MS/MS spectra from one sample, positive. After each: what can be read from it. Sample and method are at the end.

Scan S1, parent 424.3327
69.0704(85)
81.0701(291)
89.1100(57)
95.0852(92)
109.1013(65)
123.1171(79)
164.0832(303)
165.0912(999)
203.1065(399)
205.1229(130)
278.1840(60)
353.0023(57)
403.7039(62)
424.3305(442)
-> By mass alone: 123.1171 C9H15+, 109.1013 C8H13+, 95.0852 C7H11+, 81.0701 C6H9+, 69.0704 C5H9+. Retention time: 9.2 min.

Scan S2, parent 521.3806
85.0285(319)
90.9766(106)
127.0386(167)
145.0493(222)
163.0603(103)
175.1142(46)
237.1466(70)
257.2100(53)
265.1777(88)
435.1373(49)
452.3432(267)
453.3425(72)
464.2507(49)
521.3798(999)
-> By mass alone: 85.0285 C4H5O2+. Retention time: 9.0 min.

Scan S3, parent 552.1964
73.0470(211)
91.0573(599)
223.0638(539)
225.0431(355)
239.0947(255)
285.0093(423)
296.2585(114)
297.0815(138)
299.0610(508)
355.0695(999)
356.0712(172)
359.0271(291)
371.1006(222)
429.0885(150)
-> Likely siloxane background ion. Retention time: 9.3 min.

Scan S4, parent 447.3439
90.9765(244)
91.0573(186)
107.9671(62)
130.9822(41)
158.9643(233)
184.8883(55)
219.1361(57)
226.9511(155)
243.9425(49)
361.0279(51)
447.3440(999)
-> Tentative composition C26H48NaO4+. This ion alone may not settle the call. Retention time: 9.1 min.

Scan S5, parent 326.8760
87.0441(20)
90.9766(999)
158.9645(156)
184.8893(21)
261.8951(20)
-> Likely salt cluster ion: C2H6O6Cl2Na4K+. Retention time: 9.1 min.

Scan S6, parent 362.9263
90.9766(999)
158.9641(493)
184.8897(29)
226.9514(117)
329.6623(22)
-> Likely salt cluster ion: C5H5O10Na6+. Retention time: 9.2 min.

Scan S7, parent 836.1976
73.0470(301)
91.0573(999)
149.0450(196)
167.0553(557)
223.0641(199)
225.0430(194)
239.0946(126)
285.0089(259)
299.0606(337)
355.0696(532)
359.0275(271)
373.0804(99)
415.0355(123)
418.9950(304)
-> Likely siloxane background ion. Retention time: 9.5 min.

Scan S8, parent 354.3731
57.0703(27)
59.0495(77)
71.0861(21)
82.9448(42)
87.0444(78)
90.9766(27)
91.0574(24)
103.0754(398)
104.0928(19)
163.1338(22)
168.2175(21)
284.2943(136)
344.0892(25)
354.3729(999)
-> Tentative composition C23H48NO+. The call may need more than this one scan. Retention time: 9.2 min.

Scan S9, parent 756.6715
57.0703(486) <C4H9+>
67.0546(189) <C5H7+>
69.0704(95) <C5H9+>
71.0858(315) <C5H11+>
81.0699(196) <C6H9+>
83.0856(217) <C6H11+>
85.1012(262) <C6H13+>
95.0855(631) <C7H11+>
97.1010(83) <C7H13+>
109.1012(429) <C8H13+>
183.1744(290) <C12H23O+>
439.3788(999) <C27H51O4+>
440.3844(179)
521.4567(769)
-> Tentative composition C45H90NO7+. Retention time: 9.4 min.

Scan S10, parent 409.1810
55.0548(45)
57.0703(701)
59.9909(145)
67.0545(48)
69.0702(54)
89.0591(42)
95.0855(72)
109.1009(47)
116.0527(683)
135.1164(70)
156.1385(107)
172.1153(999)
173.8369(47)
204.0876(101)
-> By mass alone: 156.1385 C9H18NO+, 135.1164 C10H15+, 95.0855 C7H11+, 69.0702 C5H9+, 57.0703 C4H9+. Retention time: 9.4 min.

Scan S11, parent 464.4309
57.0703(351) <C4H9+>
59.9988(52)
66.9707(52)
71.0859(282) <C5H11+>
89.0597(999)
90.1239(54)
90.9770(81)
107.9666(98)
133.0766(70)
133.0858(357)
158.9641(109)
195.1227(379) <C8H19O5+>
447.4036(93) <C26H55O5+ (loss of NH3)>
-> Tentatively 2-[2-[2-(2-octadecoxyethoxy)ethoxy]ethoxy]ethanol, CCCCCCCCCCCCCCCCCCOCCOCCOCCOCCO or a related isomer (C26H54O5, [M+NH4]+). Likely class: Organooxygen compounds. Retention time: 9.1 min.
Chance of each structure for C26H54O5 [M+NH4]+: 2-[2-[2-(2-octadecoxyethoxy)ethoxy]ethoxy]ethanol, CCCCCCCCCCCCCCCCCCOCCOCCOCCOCCO: 66%; none of these: 34%

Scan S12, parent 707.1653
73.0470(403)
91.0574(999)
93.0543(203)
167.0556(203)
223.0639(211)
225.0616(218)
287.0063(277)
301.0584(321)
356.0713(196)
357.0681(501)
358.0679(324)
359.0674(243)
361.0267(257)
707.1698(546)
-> By mass alone: 93.0543 C3H9O3+. Retention time: 9.1 min.

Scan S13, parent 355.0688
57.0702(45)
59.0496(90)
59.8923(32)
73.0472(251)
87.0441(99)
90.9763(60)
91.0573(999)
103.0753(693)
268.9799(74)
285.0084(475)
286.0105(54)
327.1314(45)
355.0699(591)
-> By mass alone: 103.0753 C5H11O2+, 87.0441 C4H7O2+, 59.0496 C3H7O+. Retention time: 9.3 min.

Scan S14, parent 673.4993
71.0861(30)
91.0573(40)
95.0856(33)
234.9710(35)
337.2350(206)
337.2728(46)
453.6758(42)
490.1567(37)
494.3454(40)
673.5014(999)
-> By mass alone: 95.0856 C7H11+, 71.0861 C5H11+. Retention time: 9.1 min.

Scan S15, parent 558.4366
57.0704(440) <C4H9+>
71.0859(110) <C5H11+>
81.0700(288) <C6H9+>
95.0854(999) <C7H11+>
97.1009(85) <C7H13+>
109.1010(254) <C8H13+>
117.0909(80) <C6H13O2+>
123.1164(97) <C9H15+>
127.1120(140) <C8H15O+>
169.1590(117) <C11H21O+>
341.2318(366) <C19H33O5+>
355.2874(91)
383.3160(390) <C23H43O4+>
397.2949(470) <C23H41O5+>
-> Tentative composition C31H60NO7+. Retention time: 9.2 min.

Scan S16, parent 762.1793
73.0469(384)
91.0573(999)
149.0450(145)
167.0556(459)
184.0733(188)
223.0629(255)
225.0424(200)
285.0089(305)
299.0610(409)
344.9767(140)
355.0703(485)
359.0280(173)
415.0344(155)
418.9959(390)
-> Likely siloxane background ion. Retention time: 9.1 min.

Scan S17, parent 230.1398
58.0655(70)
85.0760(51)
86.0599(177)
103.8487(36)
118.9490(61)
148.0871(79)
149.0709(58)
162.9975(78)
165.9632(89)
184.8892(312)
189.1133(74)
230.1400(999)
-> Tentative composition C12H16N5+. The call may need more than this one scan. Retention time: 9.3 min.

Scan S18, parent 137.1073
81.0231(23)
91.9756(29)
94.0652(30) <C6H8N+ (loss of C2H5N)>
95.0606(53) <C5H7N2+ (loss of C3H6)>
97.0760(27) <C5H9N2+ (loss of C3H4)>
109.0762(33) <C6H9N2+ (loss of C2H4)>
111.0555(37)
133.0329(26)
137.1072(999) <precursor>
-> Likely formula C8H12N2 ([M+H]+, ion C8H13N2+). Retention time: 9.2 min.

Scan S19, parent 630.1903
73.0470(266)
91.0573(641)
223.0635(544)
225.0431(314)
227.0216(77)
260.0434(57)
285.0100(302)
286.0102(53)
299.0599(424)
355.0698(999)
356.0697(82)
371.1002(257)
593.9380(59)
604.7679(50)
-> Likely siloxane background ion. Retention time: 9.2 min.

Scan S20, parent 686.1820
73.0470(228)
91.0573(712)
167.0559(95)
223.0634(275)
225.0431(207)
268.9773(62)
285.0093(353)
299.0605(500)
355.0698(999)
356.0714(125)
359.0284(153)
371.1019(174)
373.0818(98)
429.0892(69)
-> Likely siloxane background ion. Retention time: 9.5 min.

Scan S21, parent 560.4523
57.0703(188) <C4H9+>
69.0701(170) <C5H9+>
71.0858(452) <C5H11+>
81.0700(118) <C6H9+>
95.0855(226) <C7H11+>
99.0804(340) <C6H11O+>
109.1011(170) <C8H13+>
135.1164(223) <C10H15+>
153.1273(115) <C10H17O+>
325.2366(383)
355.2844(999) <C21H39O4+>
356.2860(130)
409.3311(395)
427.3391(160)
-> Tentative composition C31H62NO7+. Retention time: 9.0 min.

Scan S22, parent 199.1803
74.0967(282) <C4H12N+>
90.9766(526)
100.0755(72) <C5H10NO+ (loss of C6H13N)>
102.0912(96) <C5H12NO+ (loss of C6H11N)>
158.1540(999) <C9H20NO+ (loss of C2H3N)>
159.1573(74)
199.1806(97) <precursor>
-> Tentative composition C11H23N2O+. Retention time: 9.3 min.

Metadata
Source given for the study: food metagenome
Instrument: maXis
Study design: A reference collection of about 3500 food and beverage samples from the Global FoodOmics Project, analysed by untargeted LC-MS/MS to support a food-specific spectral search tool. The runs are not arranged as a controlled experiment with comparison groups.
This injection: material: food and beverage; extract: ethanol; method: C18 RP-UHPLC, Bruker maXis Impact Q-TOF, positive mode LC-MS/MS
Title: Global Foodomics dataset 3500
Keywords: food
